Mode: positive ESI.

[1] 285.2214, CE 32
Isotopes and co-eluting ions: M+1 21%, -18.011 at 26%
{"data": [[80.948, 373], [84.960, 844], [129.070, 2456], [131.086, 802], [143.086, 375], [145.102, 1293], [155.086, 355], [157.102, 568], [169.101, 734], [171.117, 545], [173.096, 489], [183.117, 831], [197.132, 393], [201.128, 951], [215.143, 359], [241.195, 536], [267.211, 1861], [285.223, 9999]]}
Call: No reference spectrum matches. No confident formula. Mass differences fit H2O to 267.211. Small ions: 171.117 C13H15+, 169.101 C13H13+, 157.102 C12H13+, 131.086 C10H11+, 129.070 C10H9+. tR 14.9 min.

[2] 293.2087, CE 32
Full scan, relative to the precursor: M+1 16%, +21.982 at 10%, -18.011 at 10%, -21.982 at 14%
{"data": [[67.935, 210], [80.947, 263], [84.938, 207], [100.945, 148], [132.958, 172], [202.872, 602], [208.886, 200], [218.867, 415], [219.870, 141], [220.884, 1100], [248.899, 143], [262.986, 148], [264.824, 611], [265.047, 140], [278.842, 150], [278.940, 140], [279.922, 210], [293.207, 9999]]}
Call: Reads as inorganic or metal-containing ion. Estimated probability 0.80. tR 15.0 min.

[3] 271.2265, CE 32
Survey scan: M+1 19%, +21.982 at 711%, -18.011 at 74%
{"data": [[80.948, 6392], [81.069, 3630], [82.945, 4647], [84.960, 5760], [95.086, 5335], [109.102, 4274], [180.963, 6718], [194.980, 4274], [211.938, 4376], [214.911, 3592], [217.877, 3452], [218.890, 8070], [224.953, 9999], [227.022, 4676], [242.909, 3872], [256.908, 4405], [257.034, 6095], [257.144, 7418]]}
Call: Best ion formula, uncertain: C16H31O3+. The call may need more than this one scan. Some main peaks are unassigned, so the spectrum may be mixed. tR 15.0 min.

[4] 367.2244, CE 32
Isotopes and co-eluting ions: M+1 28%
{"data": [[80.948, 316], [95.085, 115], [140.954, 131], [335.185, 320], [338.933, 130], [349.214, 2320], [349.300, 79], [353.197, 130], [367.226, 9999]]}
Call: Assigned ions: 349.214 C22H30NaO2+, 95.085 C7H11+. Best ion formula, uncertain: C22H32NaO3+. Estimated probability 0.53. tR 15.0 min.

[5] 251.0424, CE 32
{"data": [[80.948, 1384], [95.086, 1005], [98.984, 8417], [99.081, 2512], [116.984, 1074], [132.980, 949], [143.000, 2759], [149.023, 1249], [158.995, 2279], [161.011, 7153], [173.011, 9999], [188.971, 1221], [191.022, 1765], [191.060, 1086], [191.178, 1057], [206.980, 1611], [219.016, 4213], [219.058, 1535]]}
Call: Reads as metal adduct ion. Estimated probability 0.53. The spectrum may be mixed. tR 15.0 min.

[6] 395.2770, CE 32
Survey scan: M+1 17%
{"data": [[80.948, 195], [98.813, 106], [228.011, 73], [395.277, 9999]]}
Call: Best ion formula, uncertain: C21H40NaO5+. This ion alone may not settle the call. tR 15.0 min.

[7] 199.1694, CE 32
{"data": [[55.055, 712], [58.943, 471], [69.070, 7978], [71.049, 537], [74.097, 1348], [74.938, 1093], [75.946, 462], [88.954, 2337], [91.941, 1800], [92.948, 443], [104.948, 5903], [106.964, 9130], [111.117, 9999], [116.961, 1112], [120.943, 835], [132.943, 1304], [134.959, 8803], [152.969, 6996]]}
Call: Assigned ions: 111.117 C8H15+, 71.049 C4H7O+, 69.070 C5H9+, 55.055 C4H7+. Ion formula C12H23O2+; adduct and structure open. Some main peaks are unassigned, so the spectrum may be mixed. The spectrum may be mixed. tR 15.0 min.

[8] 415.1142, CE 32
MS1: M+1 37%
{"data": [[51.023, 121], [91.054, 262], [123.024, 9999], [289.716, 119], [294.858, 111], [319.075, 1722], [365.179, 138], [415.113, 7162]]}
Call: C26H17F2O3+; most likely C26H16F2O3 as [M+H]+. No structure assigned. Class: Benzene and substituted derivatives. Estimated probability 0.84. tR 15.0 min.
Structure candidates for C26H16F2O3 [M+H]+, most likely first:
O=C(c1ccc(F)cc1)c1ccc(Oc2ccc(C(=O)c3ccc(F)cc3)cc2)cc1, p=46%
O=C(c1ccc(Oc2ccc(C(=O)c3ccccc3F)cc2)cc1)c1ccccc1F, p=7%
O=C(c1ccc(Oc2ccc(C(=O)c3cccc(F)c3)cc2)cc1)c1cccc(F)c1, p=6%
something else, p=41%

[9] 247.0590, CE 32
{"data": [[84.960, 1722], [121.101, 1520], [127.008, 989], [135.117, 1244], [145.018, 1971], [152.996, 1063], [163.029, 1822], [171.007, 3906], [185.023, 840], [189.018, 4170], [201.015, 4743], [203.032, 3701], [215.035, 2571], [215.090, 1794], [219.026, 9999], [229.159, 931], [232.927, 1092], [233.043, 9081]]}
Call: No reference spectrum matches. No confident formula. tR 15.0 min.

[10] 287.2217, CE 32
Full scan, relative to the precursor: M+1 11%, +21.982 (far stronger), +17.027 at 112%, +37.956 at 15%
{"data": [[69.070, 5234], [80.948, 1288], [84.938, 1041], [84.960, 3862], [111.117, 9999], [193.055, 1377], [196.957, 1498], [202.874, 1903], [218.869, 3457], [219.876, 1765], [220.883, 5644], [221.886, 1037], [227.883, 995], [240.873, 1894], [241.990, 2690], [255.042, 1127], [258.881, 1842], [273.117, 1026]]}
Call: Peaks explained: 111.117 C8H15+, 69.070 C5H9+. [M+H]+ of C16H30O4, probably 2,2,4-Trimethyl-1,3-pentadienol diisobutyrate, CC(C)C(=O)OCC(C)(C)C(OC(=O)C(C)C)C(C)C. Some main peaks are unassigned, so the spectrum may be mixed. tR 15.1 min.

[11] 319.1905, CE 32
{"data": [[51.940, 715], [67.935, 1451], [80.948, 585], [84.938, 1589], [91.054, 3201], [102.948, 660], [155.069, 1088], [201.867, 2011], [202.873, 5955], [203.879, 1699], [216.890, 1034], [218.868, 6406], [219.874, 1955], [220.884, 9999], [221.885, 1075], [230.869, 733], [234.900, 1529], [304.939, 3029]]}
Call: Best ion formula, uncertain: C19H27O4+. The spectrum may be mixed. tR 15.1 min.

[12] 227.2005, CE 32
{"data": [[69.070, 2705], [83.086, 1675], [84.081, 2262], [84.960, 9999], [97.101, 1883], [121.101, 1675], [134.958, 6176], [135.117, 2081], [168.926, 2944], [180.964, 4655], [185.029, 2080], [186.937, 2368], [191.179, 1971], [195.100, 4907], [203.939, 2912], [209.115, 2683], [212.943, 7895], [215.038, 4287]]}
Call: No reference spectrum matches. No confident formula. Small ions: 97.101 C7H13+, 83.086 C6H11+, 69.070 C5H9+. The spectrum may be mixed. tR 15.1 min.

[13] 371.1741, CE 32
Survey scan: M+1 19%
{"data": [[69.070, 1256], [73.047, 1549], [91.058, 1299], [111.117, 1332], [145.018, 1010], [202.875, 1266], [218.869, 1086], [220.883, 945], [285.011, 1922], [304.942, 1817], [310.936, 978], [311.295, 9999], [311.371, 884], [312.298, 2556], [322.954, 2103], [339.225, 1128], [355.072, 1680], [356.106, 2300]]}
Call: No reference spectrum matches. No confident formula. Small ions: 111.117 C8H15+, 69.070 C5H9+. tR 15.1 min.

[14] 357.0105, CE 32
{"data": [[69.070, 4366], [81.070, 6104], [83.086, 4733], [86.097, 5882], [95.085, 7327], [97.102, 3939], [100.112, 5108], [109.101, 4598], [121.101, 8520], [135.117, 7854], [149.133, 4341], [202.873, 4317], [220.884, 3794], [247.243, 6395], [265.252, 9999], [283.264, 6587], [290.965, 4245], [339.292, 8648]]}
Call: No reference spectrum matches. No confident formula. Small ions: 135.117 C10H15+, 121.101 C9H13+, 95.085 C7H11+, 86.097 C5H12N+, 81.070 C6H9+. The spectrum may be mixed. tR 15.1 min.

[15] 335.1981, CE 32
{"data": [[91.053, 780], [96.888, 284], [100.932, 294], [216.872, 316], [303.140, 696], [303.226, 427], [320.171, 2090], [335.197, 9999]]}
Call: Ion formula C21H28NaO2+; adduct and structure open. A better scan would help confirm this. The spectrum may be mixed. tR 15.1 min.

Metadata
Organism or sample type: Homo sapiens
Instrument: Thermo Q Exactive HF-X Orbitrap
Sample metadata: material: seminal plasma; birth outcome: Live birth; clinical group: low semen quality; seminal quality: LSQ; chromatography: Reversed phase; Acquity UPLC HSS T3 C18 (100 x 2.1mm, 1.8um)
Dataset: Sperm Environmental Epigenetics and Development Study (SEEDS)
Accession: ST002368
